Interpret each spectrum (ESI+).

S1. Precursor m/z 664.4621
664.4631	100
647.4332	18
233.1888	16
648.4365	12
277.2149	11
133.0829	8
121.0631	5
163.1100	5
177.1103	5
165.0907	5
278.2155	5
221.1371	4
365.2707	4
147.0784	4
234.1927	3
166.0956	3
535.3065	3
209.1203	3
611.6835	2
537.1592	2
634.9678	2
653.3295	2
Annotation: Ion formula probably C34H66NO11+. Confidence 0.58. Retention time: 316 s.
Peaks: 664.4631: C34H66NO11+ (precursor); 648.4365: C33H62NO11+ loss of CH4; 647.4332: C34H63O11+ loss of NH3; 535.3065: C26H47O11+; 365.2707: C22H37O4+; 277.2149: C18H29O2+; 233.1888: C16H25O+; 221.1371: C10H21O5+; 177.1103: C8H17O4+; 165.0907: C10H13O2+; 163.1100: C11H15O+; 121.0631: C8H9O+

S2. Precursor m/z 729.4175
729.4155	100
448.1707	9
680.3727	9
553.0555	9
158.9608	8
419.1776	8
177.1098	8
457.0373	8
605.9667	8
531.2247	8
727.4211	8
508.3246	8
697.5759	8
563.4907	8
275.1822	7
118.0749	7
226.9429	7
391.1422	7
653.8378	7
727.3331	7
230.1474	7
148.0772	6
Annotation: Ion formula probably C36H66KO12+. This ion alone may not settle the call. Retention time: 315 s.

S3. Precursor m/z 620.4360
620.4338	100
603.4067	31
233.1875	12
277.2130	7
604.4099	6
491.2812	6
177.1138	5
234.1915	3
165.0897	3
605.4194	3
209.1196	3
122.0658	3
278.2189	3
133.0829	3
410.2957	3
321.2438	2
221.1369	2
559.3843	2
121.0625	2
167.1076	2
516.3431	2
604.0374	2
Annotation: Tentatively Igepal CA, CC(C)(C)CC(C)(C)c1ccc(OCCOCCOCCOCCOCCOCCOCCOCCOCCO)cc1 (C32H58O10, [M+NH4]+). Likely class: Benzene and substituted derivatives. Confidence 0.55. Retention time: 318 s.
Peaks: 620.4338: C32H62NO10+ (precursor); 603.4067: C32H59O10+ loss of NH3; 559.3843: C30H55O9+ loss of C2H7NO; 491.2812: C24H43O10+; 321.2438: C20H33O3+; 277.2130: C18H29O2+; 233.1875: C16H25O+; 221.1369: C10H21O5+; 177.1138: C8H17O4+; 167.1076: C10H15O2+; 165.0897: C10H13O2+
Candidates for C32H58O10 [M+NH4]+, with the chance of each: 55% Igepal CA, CC(C)(C)CC(C)(C)c1ccc(OCCOCCOCCOCCOCCOCCOCCOCCOCCO)cc1; 13% CCCCCCCCc1ccc(OCCOCCOCCOCCOCCOCCOCCOCCOCCO)cc1; 32% other

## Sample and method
Organism or sample type: Cyanobacteria
MS platform: maXis
Preparation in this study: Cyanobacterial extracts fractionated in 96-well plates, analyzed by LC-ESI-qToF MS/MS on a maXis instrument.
Method: LC-ESI-qToF MS/MS, maXis
Dataset: Cyanobacteria
